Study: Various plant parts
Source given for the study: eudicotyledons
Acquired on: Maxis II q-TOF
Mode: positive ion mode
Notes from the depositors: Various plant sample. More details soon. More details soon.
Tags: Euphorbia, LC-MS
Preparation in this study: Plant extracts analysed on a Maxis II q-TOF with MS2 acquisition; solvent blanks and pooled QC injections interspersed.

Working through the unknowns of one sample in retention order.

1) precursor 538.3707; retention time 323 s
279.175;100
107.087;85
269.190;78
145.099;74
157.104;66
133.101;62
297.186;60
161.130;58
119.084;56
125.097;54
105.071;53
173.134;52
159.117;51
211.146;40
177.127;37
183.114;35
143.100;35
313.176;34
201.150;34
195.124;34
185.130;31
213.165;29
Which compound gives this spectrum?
Ion formula probably C30H52NO7+. This scan alone may not settle the call. Some main peaks are unassigned, so the spectrum may be mixed.

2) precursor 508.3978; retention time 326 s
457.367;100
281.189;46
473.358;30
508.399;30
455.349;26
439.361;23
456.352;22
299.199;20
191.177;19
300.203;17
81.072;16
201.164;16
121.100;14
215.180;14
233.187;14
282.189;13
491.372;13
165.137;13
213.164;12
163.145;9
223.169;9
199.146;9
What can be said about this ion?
Neutral losses: NH3 to 491.372, H2O + NH3 to 473.358. Ion formula probably C30H54NO5+.

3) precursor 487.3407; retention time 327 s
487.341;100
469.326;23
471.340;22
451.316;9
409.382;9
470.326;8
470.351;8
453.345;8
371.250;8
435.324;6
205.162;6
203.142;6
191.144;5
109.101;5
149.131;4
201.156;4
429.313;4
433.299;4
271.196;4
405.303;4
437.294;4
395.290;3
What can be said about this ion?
Composition C30H47O5+; not identified further.

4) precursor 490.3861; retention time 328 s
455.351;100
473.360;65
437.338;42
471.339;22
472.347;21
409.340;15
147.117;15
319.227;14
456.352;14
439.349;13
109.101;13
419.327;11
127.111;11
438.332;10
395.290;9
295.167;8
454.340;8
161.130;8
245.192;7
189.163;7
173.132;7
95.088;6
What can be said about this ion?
Neutral losses: NH3 to 473.360. Ion formula probably C30H52NO4+. (p = 0.81)

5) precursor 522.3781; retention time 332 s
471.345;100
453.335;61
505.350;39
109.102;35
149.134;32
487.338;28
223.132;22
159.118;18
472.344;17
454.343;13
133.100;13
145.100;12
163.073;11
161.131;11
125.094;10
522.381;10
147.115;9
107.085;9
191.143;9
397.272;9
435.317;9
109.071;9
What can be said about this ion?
Neutral losses: NH3 to 505.350, H2O + NH3 to 487.338. Main product ions: 505.350 C30H49O6+, 109.102 C8H13+. Ion C30H52NO6+, likely [M+NH4]+ of C30H48O6; structure open.

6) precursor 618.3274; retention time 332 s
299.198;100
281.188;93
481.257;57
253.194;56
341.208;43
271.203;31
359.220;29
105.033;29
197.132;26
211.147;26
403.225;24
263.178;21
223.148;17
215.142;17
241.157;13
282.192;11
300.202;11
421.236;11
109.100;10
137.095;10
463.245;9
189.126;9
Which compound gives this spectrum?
Ion C33H48NO10+, likely [M+NH4]+ of C33H44O10; structure open. (p = 0.87)

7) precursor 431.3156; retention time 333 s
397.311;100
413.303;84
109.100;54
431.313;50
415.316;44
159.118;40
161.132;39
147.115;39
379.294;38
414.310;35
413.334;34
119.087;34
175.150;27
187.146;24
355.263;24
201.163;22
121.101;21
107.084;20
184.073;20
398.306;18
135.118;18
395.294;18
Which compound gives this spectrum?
Neutral losses: H2O to 413.303, 2 H2O to 395.294. Composition C27H43O4+; not identified further.

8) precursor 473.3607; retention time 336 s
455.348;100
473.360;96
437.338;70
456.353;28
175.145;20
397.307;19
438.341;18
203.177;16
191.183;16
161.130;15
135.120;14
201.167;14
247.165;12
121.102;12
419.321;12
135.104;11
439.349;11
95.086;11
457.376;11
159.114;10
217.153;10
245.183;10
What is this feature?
Neutral losses: H2O to 455.348, 2 H2O to 437.338. Composition C30H49O4+; not identified further.

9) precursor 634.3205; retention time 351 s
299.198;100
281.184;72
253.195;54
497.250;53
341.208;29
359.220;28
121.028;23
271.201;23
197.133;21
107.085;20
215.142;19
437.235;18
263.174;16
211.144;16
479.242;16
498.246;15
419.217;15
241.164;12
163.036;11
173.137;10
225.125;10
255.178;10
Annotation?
Fragments: 299.198 C20H27O2+, 253.195 C19H25+. Ion formula probably C33H48NO11+. (p = 0.57)

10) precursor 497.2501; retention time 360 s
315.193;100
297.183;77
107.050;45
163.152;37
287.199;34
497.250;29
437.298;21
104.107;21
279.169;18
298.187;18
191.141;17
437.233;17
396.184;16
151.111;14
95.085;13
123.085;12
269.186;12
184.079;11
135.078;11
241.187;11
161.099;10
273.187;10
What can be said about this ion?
Ion formula probably C29H37O7+. This scan alone may not settle the call. (p = 0.68)

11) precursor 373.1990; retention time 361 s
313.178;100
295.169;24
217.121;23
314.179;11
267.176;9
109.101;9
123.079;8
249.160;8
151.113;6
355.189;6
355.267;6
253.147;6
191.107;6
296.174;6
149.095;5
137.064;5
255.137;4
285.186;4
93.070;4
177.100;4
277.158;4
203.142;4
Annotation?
Neutral losses: C2H4O2 to 313.178. Ion formula probably C22H29O5+. (p = 0.55)

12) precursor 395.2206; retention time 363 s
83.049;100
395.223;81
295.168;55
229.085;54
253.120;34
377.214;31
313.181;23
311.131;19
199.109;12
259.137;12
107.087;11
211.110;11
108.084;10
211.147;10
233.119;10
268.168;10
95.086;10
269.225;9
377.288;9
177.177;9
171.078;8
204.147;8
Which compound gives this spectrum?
Fragments: 295.168 C20H23O2+, 253.120 C17H17O2+, 229.085 C14H13O3+, 83.049 C5H7O+. Ion formula probably C25H31O4+. (p = 0.80)

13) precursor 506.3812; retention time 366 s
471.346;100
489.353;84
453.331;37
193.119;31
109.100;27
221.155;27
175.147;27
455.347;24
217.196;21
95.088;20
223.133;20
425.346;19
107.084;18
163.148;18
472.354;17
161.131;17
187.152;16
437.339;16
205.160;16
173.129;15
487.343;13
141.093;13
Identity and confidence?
Neutral losses: NH3 to 489.353. Ion formula probably C30H52NO5+. (p = 0.59)

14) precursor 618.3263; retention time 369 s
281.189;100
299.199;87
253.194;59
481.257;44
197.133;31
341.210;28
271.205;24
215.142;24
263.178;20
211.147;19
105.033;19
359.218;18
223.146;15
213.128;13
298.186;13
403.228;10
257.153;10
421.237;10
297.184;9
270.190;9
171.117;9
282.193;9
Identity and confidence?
Ion C33H48NO10+, likely [M+NH4]+ of C33H44O10; structure open. (p = 0.86)

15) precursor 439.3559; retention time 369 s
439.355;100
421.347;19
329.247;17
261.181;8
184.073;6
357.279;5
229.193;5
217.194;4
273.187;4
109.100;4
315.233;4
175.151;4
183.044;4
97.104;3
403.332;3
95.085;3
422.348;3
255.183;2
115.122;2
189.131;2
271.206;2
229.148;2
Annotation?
Neutral losses: 2 H2O to 403.332. By mass alone: 115.122 C6H15N2+, 109.100 C8H13+, 95.085 C7H11+. Formula: undetermined. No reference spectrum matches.

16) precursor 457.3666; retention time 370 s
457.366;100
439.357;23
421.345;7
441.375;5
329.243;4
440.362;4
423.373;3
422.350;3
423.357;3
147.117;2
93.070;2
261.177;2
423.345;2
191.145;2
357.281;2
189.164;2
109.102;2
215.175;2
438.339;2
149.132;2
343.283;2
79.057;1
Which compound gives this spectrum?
Neutral losses: H2O to 439.357, 2 H2O to 421.345. Ion C30H49O3+, likely [M+H]+ of C30H48O3; structure open. This scan alone may not settle the call. (p = 0.85)

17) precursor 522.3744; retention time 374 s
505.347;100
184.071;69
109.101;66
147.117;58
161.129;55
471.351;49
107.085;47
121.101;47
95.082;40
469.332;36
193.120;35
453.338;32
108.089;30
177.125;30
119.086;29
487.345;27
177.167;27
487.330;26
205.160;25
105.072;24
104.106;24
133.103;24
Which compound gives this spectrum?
Neutral losses: NH3 to 505.347. By mass alone: 119.086 C9H11+, 109.101 C8H13+, 107.085 C8H11+, 104.106 C5H14NO+. Formula: undetermined. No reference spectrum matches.

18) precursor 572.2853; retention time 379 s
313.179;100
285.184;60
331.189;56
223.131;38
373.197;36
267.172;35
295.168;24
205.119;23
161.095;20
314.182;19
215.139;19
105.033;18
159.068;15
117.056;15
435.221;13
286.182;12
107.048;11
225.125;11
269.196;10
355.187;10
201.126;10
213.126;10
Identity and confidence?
Ion C31H42NO9+, likely [M+NH4]+ of C31H38O9; structure open. This scan alone may not settle the call. (p = 0.91)

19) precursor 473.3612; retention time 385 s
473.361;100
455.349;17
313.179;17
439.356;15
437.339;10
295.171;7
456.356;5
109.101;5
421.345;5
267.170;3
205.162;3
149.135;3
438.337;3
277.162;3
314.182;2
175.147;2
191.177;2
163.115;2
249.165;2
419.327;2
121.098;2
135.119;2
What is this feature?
Neutral losses: H2O to 455.349, 2 H2O to 437.339, 3 H2O to 419.327. Composition C30H49O4+; not identified further.

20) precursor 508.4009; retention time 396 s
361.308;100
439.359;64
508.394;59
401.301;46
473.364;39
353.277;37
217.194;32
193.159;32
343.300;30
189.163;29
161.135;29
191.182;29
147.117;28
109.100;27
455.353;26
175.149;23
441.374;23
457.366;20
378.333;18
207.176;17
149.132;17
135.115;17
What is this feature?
Neutral losses: H2O + NH3 to 473.364. Ion formula probably C30H54NO5+. This scan alone may not settle the call.

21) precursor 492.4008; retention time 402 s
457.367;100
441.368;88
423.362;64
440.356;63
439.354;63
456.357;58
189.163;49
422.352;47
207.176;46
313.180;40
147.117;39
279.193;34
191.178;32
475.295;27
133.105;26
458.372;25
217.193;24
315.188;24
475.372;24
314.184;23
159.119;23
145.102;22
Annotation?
Neutral losses: NH3 to 475.372. Ion formula probably C30H54NO4+. This scan alone may not settle the call.

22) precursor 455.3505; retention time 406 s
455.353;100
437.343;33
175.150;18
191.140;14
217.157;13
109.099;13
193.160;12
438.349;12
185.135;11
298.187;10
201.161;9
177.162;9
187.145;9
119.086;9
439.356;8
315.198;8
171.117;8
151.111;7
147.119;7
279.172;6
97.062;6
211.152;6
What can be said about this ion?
Composition C30H47O3+; not identified further. This scan alone may not settle the call.
